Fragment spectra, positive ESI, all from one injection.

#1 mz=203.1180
55.9351 (4), 72.9377 (2), 89.9405 (2), 107.9506 (3), 128.9510 (4), 130.9665 (6), 131.0856 (4), 146.9612 (2), 148.9771 (7), 154.0648 (2), 158.0727 (3), 158.0964 (5, C11H12N+ loss of CH3NO), 159.0804 (11, C11H11O+ loss of CH4N2), 170.0601 (3), 171.0678 (20, C11H9NO+•), 174.0787 (3), 176.1070 (3), 186.0914 (100, C12H12NO+ loss of NH3), 203.1180 (37, C12H15N2O+ (precursor))
-> Ion C12H15N2O+, likely [M+H]+ of C12H14N2O; structure open. Confidence 0.86. Eluted at 72 s.

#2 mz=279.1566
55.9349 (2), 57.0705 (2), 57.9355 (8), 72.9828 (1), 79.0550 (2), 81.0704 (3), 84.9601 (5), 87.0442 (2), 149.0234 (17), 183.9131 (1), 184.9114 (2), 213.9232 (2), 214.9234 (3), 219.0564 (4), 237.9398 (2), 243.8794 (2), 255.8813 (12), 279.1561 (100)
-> Best ion formula, uncertain: C14H24NaO4+. Another ion of the same compound would help confirm this. Eluted at 269 s.

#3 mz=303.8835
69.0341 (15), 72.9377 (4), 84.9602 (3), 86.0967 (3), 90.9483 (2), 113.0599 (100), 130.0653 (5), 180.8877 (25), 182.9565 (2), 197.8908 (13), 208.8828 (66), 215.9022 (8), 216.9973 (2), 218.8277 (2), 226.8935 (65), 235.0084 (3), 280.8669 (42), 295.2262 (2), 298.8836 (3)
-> Reads as inorganic or metal-containing ion. Confidence 0.80. Eluted at 80 s.

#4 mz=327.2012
55.9352 (7), 81.8927 (3), 84.0728 (3), 89.0602 (100, C4H9O2+ (*CCOCCO)), 133.0860 (55, C6H13O3+ (*CCOCCOCCO)), 177.1125 (7, C8H17O4+ (*CCOCCOCCOCCO)), 206.0205 (4), 212.8927 (3), 224.0310 (3), 263.8970 (7), 295.8291 (3), 303.8918 (21)
-> heptaethylene glycol, OCCOCCOCCOCCOCCOCCOCCO; C14H30O8, [M+H]+. No standard was run. Class: Organooxygen compounds. This scan alone may not settle the call. Confidence 0.92. Eluted at 167 s.
Possible structures for C14H30O8 [M+H]+ (probability): heptaethylene glycol, OCCOCCOCCOCCOCCOCCOCCO, p=92% | none of these, p=8%

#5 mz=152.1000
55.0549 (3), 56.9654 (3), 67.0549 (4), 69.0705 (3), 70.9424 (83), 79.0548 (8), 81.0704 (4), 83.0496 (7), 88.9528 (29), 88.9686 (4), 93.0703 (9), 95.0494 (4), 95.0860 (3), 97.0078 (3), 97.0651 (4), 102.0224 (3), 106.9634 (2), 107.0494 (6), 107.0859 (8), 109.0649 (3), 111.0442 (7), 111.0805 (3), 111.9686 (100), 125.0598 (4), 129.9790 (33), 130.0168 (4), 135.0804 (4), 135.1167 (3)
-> Formula: undetermined. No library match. Eluted at 69 s.

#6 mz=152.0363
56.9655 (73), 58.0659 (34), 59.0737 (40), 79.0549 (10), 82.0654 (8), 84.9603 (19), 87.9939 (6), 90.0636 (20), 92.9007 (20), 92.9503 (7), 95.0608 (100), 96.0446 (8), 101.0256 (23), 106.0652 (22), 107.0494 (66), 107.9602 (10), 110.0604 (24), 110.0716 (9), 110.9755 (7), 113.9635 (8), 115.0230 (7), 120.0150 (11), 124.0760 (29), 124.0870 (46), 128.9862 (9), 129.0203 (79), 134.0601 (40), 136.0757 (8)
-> Fragments with one fitting formula: 96.0446 C5H6NO+. Formula: undetermined. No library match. Eluted at 103 s.

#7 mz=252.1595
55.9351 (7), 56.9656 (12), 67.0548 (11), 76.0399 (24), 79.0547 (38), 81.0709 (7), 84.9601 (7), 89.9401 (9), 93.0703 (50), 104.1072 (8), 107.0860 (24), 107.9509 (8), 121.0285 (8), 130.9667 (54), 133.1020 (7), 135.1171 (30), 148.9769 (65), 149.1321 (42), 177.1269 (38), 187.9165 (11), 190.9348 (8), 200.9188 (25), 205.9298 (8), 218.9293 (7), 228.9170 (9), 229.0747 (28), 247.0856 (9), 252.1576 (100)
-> Losses from the precursor: C2H5NO2 to 177.1269. Fragments with one fitting formula: 135.1171 C10H15+, 133.1020 C10H13+, 107.0860 C8H11+, 104.1072 C5H14NO+, 93.0703 C7H9+, 79.0547 C6H7+, 76.0399 C2H6NO2+, 67.0548 C5H7+. Formula: undetermined. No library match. Eluted at 232 s.

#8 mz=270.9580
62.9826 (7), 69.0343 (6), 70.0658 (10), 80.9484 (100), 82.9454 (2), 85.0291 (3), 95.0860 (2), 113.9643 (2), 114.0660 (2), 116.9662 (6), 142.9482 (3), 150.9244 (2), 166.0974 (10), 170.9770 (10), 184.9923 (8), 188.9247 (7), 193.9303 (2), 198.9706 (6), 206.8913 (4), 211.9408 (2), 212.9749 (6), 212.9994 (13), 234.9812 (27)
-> Reads as inorganic or metal-containing ion. Confidence 0.80. Eluted at 30 s.

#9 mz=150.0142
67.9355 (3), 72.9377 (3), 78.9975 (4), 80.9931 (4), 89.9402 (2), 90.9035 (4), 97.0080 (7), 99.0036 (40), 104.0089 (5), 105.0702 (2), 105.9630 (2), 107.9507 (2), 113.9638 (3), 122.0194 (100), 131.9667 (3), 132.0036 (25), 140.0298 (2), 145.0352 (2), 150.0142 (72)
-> Losses from the precursor: H2O to 132.0036, CO to 122.0194. Formula: undetermined. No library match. Eluted at 118 s.

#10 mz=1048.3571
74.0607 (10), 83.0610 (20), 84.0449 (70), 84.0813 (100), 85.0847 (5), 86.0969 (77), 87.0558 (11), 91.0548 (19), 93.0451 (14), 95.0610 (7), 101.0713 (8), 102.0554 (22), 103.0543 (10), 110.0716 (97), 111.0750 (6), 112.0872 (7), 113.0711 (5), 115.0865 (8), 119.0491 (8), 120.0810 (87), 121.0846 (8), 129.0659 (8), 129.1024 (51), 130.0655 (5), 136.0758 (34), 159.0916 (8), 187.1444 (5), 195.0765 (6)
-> Fragments with one fitting formula: 159.0916 C10H11N2+, 130.0655 C9H8N+, 129.0659 C5H9N2O2+, 120.0810 C8H10N+, 115.0865 C5H11N2O+, 112.0872 C5H10N3+, 110.0716 C5H8N3+, 103.0543 C8H7+, 102.0554 C4H8NO2+, 101.0713 C4H9N2O+, 95.0610 C5H7N2+, 93.0451 C5H5N2+, 91.0548 C7H7+, 87.0558 C3H7N2O+, 86.0969 C5H12N+, 84.0813 C5H10N+, 84.0449 C4H6NO+, 83.0610 C4H7N2+, 74.0607 C3H8NO+. Often a marker: 120.0810 (phenylalanine immonium), 110.0716 (histidine immonium), 91.0548 (benzyl or tropylium); isomers are possible. Formula: undetermined. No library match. Eluted at 272 s.

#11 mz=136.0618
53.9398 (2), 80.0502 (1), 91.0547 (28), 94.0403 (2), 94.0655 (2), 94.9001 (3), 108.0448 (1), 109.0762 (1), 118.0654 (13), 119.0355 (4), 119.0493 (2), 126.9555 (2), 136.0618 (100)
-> Composition C5H6N5+; not identified further. Eluted at 40 s.

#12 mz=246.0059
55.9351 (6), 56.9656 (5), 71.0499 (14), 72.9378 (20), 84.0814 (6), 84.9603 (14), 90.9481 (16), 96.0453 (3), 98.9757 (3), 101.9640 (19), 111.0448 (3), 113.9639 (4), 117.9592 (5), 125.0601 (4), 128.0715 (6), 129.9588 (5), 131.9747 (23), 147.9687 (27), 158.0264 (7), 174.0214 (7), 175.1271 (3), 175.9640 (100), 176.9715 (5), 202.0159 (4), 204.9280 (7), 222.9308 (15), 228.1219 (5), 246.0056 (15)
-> Reads as inorganic or metal-containing ion. Confidence 0.80. Eluted at 45 s.

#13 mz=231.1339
55.9351 (4), 84.0813 (87, C5H10N+ loss of C5H9NO4), 126.0915 (100, C7H12NO+ loss of C3H7NO3), 128.9509 (8), 129.1021 (2), 130.0863 (2), 143.1179 (2), 146.9614 (4), 161.9609 (5), 164.0661 (13), 189.1233 (8, C8H17N2O3+ loss of C2H2O), 208.0559 (3), 213.1234 (6, C10H17N2O3+ loss of H2O), 231.1356 (4, C10H19N2O4+ (precursor))
-> [M+H]+ of C10H18N2O4, probably N,N'-Diacetyl-lysine, CC(=O)NCCCCC(NC(C)=O)C(=O)O. Class: Carboxylic acids and derivatives. Confidence 0.76. Eluted at 44 s.
Possible structures for C10H18N2O4 [M+H]+ (probability): N,N'-Diacetyl-lysine, CC(=O)NCCCCC(NC(C)=O)C(=O)O, p=76% | none of these, p=24%

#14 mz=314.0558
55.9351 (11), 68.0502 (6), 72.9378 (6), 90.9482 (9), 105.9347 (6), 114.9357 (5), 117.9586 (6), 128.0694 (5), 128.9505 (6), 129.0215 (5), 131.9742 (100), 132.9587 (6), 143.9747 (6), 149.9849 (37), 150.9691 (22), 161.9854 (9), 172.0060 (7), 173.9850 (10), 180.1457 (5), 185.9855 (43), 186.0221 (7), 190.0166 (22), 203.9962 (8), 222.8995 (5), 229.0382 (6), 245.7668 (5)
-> Reads as inorganic or metal-containing ion. Confidence 0.80. Eluted at 175 s.

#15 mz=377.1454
70.0293 (11, C3H4NO+), 70.9899 (8), 74.0243 (3), 85.0403 (2), 89.0601 (3), 99.0558 (3), 118.0653 (12, C8H8N+), 127.0503 (5, C5H7N2O2+), 130.0654 (10, C9H8N+), 132.0806 (18, C9H10N+), 142.0657 (3), 144.0811 (9, C10H10N+), 145.0607 (5, C5H9N2O3+), 146.0599 (47, C9H8NO+), 159.0917 (54, C10H11N2+), 170.0600 (4), 173.0550 (4), 187.0869 (2), 188.0705 (100, C11H10NO2+ loss of C6H11N3O4), 195.1230 (4), 205.0971 (57, C11H13N2O2+ loss of C6H8N2O4), 262.1182 (10), 284.3301 (2), 295.1160 (4), 313.1293 (19, C16H17N4O3+ loss of CH2O2 + H2O), 341.1231 (3), 359.1340 (3), 377.1447 (10, C17H21N4O6+ (precursor))
-> [M+H]+ of C17H20N4O6; probably NC(CC(=O)O)C(=O)NCC(=O)NC(Cc1c[nH]c2ccccc12)C(=O)O or a near isomer. Confidence 0.74. Eluted at 155 s.
Possible structures for C17H20N4O6 [M+H]+ (probability): NC(CC(=O)O)C(=O)NCC(=O)NC(Cc1c[nH]c2ccccc12)C(=O)O, p=74% | none of these, p=26%

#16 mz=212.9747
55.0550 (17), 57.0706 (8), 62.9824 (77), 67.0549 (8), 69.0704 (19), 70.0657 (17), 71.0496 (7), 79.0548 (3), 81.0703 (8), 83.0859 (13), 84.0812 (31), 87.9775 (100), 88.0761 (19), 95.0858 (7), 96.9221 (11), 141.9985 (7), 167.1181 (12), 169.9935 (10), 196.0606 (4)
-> Formula: undetermined. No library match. Eluted at 25 s.

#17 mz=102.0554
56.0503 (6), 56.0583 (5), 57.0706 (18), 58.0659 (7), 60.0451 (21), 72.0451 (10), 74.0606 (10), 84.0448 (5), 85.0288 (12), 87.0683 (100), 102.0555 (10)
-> Ion C4H8NO2+, likely [M+H]+ of C4H7NO2; structure open. Eluted at 12 s.

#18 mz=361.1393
178.0872 (5, C10H12NO2+ loss of C8H9NO4), 184.0994 (6), 185.1081 (8, C12H13N2+ loss of C6H8O6), 199.0866 (18, C12H11N2O+ loss of C6H10O5), 199.1232 (17, C13H15N2+ loss of C5H6O6), 200.0951 (28, C12H12N2O+•), 213.1021 (32, C13H13N2O+ loss of C5H8O5), 227.0818 (7, C13H11N2O2+ loss of C5H10O4), 227.1178 (26, C14H15N2O+ loss of C4H6O5), 241.0970 (14, C14H13N2O2+ loss of C4H8O4), 255.1130 (48, C15H15N2O2+ loss of C3H6O4), 263.1616 (5), 271.1068 (6), 273.1230 (99), 283.1077 (41, C16H15N2O3+ loss of C2H6O3), 301.1184 (49, C16H17N2O4+ loss of C2H4O2), 315.1365 (5), 333.1438 (30), 343.1294 (22, C18H19N2O5+ loss of H2O), 361.1387 (100, C18H21N2O6+ (precursor))
-> Ion C18H21N2O6+, likely [M+H]+ of C18H20N2O6; structure open. Confidence 0.95. Eluted at 235 s.
Possible structures for C18H20N2O6 [M+H]+ (probability): CC1=C(CCC(=O)O)C(=Cc2[nH]c(C=O)c(C)c2CCC(=O)O)NC1=O (in silico), p=9% | Cc1c(-c2[nH]c(C=O)c(CCC(=O)O)c2C)[nH]c(C=O)c1CCC(=O)O (in silico), p=3% | Cc1c(C=O)[nH]c(-c2[nH]c(C=O)c(C)c2CCC(=O)O)c1CCC(=O)O (in silico), p=3% | none of these, p=85%

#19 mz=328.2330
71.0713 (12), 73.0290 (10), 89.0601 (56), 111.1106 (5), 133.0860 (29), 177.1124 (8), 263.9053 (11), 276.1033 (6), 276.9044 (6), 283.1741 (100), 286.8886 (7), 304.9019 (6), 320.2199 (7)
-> Best ion formula, uncertain: C14H34NO7+. The call may need more than this one scan. Eluted at 146 s.

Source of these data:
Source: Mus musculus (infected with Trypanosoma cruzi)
Mass spectrometer: Q Exactive
Material: blood plasma
Method: polar C18, positive mode, Q Exactive
Extract: methanol (100%)
Health: acute Chagas disease
Treatment: benznidazole
Latitude and longitude as deposited: 35.19 N, 97.44 W
Project: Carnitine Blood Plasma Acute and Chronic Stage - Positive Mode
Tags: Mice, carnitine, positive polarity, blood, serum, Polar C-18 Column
